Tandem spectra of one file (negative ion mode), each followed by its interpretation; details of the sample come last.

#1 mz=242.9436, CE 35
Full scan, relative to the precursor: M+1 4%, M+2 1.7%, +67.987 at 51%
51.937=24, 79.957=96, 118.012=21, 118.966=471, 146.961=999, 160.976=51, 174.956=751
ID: Likely inorganic or metal-containing ion. This scan alone may not settle the call. tR 516 s.

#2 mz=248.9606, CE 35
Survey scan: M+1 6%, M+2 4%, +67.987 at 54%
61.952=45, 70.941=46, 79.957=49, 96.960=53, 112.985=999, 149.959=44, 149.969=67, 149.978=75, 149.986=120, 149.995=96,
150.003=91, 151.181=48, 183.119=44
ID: Likely inorganic or metal-containing ion. tR 514 s.

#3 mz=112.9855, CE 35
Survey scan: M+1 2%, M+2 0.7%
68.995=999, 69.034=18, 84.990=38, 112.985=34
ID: [M-H]- of C2HF3O2, probably Trifluoroacetic acid, O=C(O)C(F)(F)F. Class: Carboxylic acids and derivatives. tR 516 s.
Chance of each structure for C2HF3O2 [M-H]-: 81% Trifluoroacetic acid, O=C(O)C(F)(F)F; 19% not listed
Peak assignments: 68.995 CF3- (loss of CO2); 112.985 precursor

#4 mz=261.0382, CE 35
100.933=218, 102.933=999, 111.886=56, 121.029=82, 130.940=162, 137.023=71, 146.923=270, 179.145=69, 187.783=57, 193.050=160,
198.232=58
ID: Likely inorganic or metal-containing ion. The spectrum may be mixed. tR 514 s.

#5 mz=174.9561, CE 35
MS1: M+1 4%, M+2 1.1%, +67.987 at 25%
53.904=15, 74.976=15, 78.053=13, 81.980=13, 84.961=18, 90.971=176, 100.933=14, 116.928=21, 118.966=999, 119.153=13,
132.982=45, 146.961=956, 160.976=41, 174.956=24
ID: Likely calcium adduct ion: CaC3H3O6-. tR 512 s.

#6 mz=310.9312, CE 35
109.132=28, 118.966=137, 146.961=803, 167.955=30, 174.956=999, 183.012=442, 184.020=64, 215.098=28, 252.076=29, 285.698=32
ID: Likely inorganic or metal-containing ion. The spectrum may be mixed. tR 515 s.

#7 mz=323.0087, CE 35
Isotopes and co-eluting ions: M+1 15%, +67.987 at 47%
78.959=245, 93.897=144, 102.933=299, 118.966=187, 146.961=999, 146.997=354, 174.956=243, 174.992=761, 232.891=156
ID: Likely inorganic or metal-containing ion. This scan alone may not settle the call. tR 513 s.

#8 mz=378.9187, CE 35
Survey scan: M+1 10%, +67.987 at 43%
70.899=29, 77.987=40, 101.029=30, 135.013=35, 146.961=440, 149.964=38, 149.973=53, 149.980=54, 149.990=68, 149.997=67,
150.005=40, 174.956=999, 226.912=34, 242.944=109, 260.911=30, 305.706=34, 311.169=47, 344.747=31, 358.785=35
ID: Likely inorganic or metal-containing ion. tR 515 s.

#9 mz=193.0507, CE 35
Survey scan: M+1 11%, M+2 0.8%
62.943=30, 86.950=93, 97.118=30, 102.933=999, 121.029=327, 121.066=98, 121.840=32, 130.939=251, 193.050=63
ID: Best ion formula, uncertain: C10H9O4-. Much of the strong signal is not assigned to this ion. tR 514 s.

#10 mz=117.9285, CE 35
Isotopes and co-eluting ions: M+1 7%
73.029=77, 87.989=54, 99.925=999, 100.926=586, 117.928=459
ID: Likely inorganic or metal-containing ion. tR 513 s.

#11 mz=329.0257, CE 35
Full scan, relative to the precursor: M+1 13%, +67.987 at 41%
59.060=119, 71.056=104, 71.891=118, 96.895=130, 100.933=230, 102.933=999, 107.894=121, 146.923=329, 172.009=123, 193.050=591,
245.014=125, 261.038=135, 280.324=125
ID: Best ion formula, uncertain: C7H13F3O9P-. This ion alone may not settle the call. Much of the strong signal is not assigned to this ion. tR 513 s.

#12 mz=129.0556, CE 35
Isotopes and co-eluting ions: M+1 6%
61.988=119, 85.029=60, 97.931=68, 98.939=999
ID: Best ion formula, uncertain: C6H9O3-. This scan alone may not settle the call. Much of the strong signal is not assigned to this ion. tR 513 s.

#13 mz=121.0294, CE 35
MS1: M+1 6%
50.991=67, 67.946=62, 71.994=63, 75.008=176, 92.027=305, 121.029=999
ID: Best ion formula, uncertain: C7H5O2-. tR 515 s.

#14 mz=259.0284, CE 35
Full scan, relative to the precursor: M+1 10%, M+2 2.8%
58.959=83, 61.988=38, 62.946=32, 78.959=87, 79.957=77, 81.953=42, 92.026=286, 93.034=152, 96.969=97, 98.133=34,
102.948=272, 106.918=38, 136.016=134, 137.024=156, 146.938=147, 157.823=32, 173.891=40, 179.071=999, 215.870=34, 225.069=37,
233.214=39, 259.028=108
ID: Best ion formula, uncertain: C10H11O6S-. The call may need more than this one scan. tR 513 s.
Chance of each structure for C10H12O6S [M-H]-: 34% propyl 4-hydroxybenzoate sulfate, CCCOC(=O)c1ccc(OS(=O)(=O)O)cc1; 66% not listed
Peak assignments: 92.026 C6H4O-•; 93.034 C6H5O-; 136.016 C7H4O3-•; 137.024 C7H5O3-; 179.071 C10H11O3- (loss of SO3); 259.028 precursor

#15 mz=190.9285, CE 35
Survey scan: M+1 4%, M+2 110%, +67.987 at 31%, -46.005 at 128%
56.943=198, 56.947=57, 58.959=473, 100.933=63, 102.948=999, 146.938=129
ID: Likely inorganic or metal-containing ion. tR 515 s.

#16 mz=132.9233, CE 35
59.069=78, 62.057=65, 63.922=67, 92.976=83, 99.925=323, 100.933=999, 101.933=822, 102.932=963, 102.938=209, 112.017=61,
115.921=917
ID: Likely inorganic or metal-containing ion. tR 512 s.

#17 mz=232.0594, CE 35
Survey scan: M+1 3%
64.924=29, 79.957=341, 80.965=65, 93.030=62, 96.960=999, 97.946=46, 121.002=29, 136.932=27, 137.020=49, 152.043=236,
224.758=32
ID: Likely inorganic or metal-containing ion. This scan alone may not settle the call. tR 515 s.

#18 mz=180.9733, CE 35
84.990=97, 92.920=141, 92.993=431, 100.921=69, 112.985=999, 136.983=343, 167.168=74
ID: Likely inorganic or metal-containing ion. The spectrum may be mixed. tR 513 s.

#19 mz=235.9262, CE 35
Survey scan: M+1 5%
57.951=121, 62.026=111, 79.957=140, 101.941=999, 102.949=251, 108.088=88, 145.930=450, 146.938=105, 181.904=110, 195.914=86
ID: Likely inorganic or metal-containing ion. tR 512 s.

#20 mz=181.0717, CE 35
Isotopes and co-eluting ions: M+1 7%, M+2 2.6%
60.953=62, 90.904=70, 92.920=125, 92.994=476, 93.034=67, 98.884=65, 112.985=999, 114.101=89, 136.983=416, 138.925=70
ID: Best ion formula, uncertain: C6H13O6-. Much of the strong signal is not assigned to this ion. tR 515 s.

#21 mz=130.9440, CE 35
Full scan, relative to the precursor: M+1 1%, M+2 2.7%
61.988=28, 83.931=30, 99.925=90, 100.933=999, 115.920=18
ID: Likely inorganic or metal-containing ion. tR 512 s.

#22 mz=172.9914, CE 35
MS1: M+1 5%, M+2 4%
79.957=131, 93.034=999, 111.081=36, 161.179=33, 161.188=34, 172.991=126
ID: [M-H]- of C6H6O4S; best candidate, uncertain: Phenylsulfate, O=S(=O)(O)Oc1ccccc1. Class: Organic sulfuric acids and derivatives. tR 513 s.
Chance of each structure for C6H6O4S [M-H]-: 60% Phenylsulfate, O=S(=O)(O)Oc1ccccc1; 40% not listed
Peak assignments: 93.034 C6H5O- (loss of SO3); 172.991 precursor

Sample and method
Source: Homo sapiens
Acquired on: Thermo Fusion Tribrid Orbitrap
Preparation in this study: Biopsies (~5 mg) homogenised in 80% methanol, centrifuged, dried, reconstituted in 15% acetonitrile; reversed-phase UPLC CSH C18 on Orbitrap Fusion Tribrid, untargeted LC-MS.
Treatment: none (non-IBD control)
Material: colon biopsy
Clinical group: non-IBD control
Sample: chromatography: Reversed phase; ACQUITY UPLC CSH C18 (100 x 1 mm, 1.7 um); factor: Control
Project: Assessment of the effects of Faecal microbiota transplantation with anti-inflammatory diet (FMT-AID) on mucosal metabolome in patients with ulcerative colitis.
